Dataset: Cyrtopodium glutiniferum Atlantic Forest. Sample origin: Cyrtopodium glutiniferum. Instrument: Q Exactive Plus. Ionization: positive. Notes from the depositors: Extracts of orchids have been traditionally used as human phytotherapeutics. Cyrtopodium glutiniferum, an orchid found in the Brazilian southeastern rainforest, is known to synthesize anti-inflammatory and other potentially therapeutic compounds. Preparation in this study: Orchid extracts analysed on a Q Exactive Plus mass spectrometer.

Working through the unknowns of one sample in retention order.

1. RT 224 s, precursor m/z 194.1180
58.0660;0.06 C3H8N+ (C8H8O2 lost)
69.0344;0.08 C4H5O+ (C7H11NO lost)
79.0550;0.05 C6H7+ (C5H9NO2 lost)
80.0502;0.09 C5H6N+ (C6H10O2 lost)
89.0604;0.15
98.0608;0.28 C5H8NO+ (C6H8O lost)
105.0705;1.00 C8H9+ (C3H7NO2 lost)
106.0737;0.11
107.0500;0.12 C7H7O+ (C4H9NO lost)
108.0450;0.07 C6H6NO+ (C5H10O lost)
109.0289;0.05 C6H5O2+ (C5H11N lost)
120.0812;0.06 C8H10N+ (C3H6O2 lost)
122.0603;0.05 C7H8NO+ (C4H8O lost)
134.0601;0.05 C8H8NO+ (C3H8O lost)
135.0445;0.29 C8H7O2+ (C3H9N lost)
135.0807;0.07 C9H11O+ (C2H5NO lost)
145.0287;0.07
148.0761;0.10 C9H10NO+ (C2H6O lost)
148.1124;0.12 C10H14N+ (CH2O2 lost)
149.0598;0.13 C9H9O2+ (C2H7N lost)
149.0714;0.09
152.0709;0.11 C8H10NO2+ (C3H6 lost)
166.0869;0.09 C9H12NO2+ (C2H4 lost)
176.0710;0.17
177.0545;0.27
177.1027;0.13
177.1391;0.10
194.1180;0.65 precursor
Annotation: Ion C11H16NO2+, likely [M+H]+ of C11H15NO2; structure open. Estimated probability 0.84.

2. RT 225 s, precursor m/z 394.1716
72.0816;0.05
85.0292;0.05 C4H5O2+
91.0549;1.00 C7H7+
92.0584;0.04
95.0499;0.04 C6H7O+
107.0497;1.00 C7H7O+
109.0655;0.05 C7H9O+
120.0807;0.04
127.0006;0.20
137.0607;0.23 C8H9O2+
151.0758;0.80 C9H11O2+
165.0556;0.13 C9H9O3+
179.0708;0.30 C10H11O3+
185.0279;0.04
185.0421;0.27
197.0818;0.18 C10H13O4+ (C6H15NO6 lost)
231.8360;0.04
265.0847;0.04
310.1863;0.05
351.1068;0.04
Annotation: Ion C16H28NO10+, likely [M+NH4]+ of C16H24O10; structure open. Estimated probability 0.89.

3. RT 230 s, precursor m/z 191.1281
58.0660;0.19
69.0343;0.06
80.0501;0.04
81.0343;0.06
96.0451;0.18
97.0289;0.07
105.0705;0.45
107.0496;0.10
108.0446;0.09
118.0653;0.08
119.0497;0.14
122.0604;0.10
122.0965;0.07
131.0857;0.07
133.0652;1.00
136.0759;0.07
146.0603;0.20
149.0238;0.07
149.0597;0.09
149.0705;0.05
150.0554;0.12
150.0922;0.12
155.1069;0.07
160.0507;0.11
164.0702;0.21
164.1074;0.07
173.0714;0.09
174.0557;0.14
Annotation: Ion formula probably C9H19O4+. This ion alone may not settle the call. Much of the strong signal is not assigned to this ion.

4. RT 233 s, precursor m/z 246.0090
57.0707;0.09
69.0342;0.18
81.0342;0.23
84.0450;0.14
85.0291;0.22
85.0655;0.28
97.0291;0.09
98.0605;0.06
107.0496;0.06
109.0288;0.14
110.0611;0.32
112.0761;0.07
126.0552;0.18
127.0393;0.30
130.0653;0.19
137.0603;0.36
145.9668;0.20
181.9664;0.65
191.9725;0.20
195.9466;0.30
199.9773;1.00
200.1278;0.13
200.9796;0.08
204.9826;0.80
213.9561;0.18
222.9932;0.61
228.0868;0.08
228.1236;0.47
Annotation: Fragments with one fitting formula: 127.0393 C6H7O3+, 126.0552 C6H8NO2+, 109.0288 C6H5O2+, 107.0496 C7H7O+, 97.0291 C5H5O2+, 85.0291 C4H5O2+, 84.0450 C4H6NO+, 81.0342 C5H5O+, 69.0342 C4H5O+.

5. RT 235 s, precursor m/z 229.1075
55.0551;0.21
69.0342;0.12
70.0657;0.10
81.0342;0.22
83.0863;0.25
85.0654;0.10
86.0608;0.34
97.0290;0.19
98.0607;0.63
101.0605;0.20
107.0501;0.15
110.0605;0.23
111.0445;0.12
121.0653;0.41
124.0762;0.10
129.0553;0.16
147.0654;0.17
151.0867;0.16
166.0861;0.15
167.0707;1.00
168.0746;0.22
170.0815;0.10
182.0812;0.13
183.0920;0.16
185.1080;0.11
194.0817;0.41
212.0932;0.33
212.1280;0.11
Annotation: Fragments with one fitting formula: 170.0815 C8H12NO3+, 129.0553 C6H9O3+, 124.0762 C7H10NO+, 121.0653 C8H9O+, 111.0445 C6H7O2+, 110.0605 C6H8NO+, 107.0501 C7H7O+, 101.0605 C5H9O2+, 98.0607 C5H8NO+, 97.0290 C5H5O2+, 86.0608 C4H8NO+, 85.0654 C5H9O+, 83.0863 C6H11+, 81.0342 C5H5O+, 70.0657 C4H8N+, 69.0342 C4H5O+.

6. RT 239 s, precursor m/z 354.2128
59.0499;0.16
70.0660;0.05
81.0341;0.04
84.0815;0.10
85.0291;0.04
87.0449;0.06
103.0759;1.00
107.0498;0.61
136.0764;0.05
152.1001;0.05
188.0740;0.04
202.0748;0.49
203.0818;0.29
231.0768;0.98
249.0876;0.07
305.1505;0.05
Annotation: Fragments with one fitting formula: 107.0498 C7H7O+, 103.0759 C5H11O2+, 87.0449 C4H7O2+, 84.0815 C5H10N+.

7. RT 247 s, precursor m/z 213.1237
70.0659;0.36 C4H8N+ (C6H9NO3 lost)
71.0500;0.15 C4H7O+ (C6H10N2O2 lost)
72.0817;0.27 C4H10N+ (C6H7NO3 lost)
74.0971;0.22 C4H12N+ (C6H5NO3 lost)
80.0503;0.45 C5H6N+ (C5H11NO3 lost)
81.0343;1.00 C5H5O+ (C5H12N2O2 lost)
84.0814;0.14 C5H10N+ (C5H7NO3 lost)
86.0607;0.21 C4H8NO+ (C6H9NO2 lost)
98.0607;0.17 C5H8NO+ (C5H9NO2 lost)
98.9846;0.18
110.0603;0.22 C6H8NO+ (C4H9NO2 lost)
113.0603;0.33 C6H9O2+ (C4H8N2O lost)
116.0710;0.31 C5H10NO2+ (C5H7NO lost)
125.0714;0.16 C6H9N2O+ (C4H8O2 lost)
137.0713;0.76 C7H9N2O+ (C3H8O2 lost)
138.0552;0.23 C7H8NO2+ (C3H9NO lost)
151.0867;0.15 C8H11N2O+ (C2H6O2 lost)
152.0708;0.23 C8H10NO2+ (C2H7NO lost)
170.0815;0.22 C8H12NO3+ (C2H5N lost)
170.1182;0.15 C9H16NO2+ (HNCO lost)
170.1545;1.00
179.0818;0.35 C9H11N2O2+ (CH6O lost)
186.0788;0.15
188.0711;0.38
197.0931;0.21 C9H13N2O3+ (CH4 lost)
198.0766;0.21
198.1139;0.38
198.1494;0.14
Annotation: Ion formula probably C10H17N2O3+. This ion alone may not settle the call. Estimated probability 0.78.

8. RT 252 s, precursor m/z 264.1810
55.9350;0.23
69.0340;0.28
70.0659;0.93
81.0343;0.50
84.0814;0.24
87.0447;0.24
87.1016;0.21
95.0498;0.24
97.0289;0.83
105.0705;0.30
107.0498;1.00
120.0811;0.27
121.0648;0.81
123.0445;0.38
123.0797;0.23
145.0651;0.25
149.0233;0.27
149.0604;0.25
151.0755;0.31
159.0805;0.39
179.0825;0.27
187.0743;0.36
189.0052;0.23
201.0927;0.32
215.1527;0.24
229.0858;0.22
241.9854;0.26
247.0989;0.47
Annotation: Ranked ion formulas (unconfirmed): C12H26NO5+ 0.50. Under C12H26NO5+: fragment formulas: 151.0755 C9H11O2+, 145.0651 C10H9O+, 123.0445 C7H7O2+, 121.0648 C8H9O+, 107.0498 C7H7O+, 105.0705 C8H9+, 97.0289 C5H5O2+, 95.0498 C6H7O+, 87.0447 C4H7O2+, 81.0343 C5H5O+, 69.0340 C4H5O+.
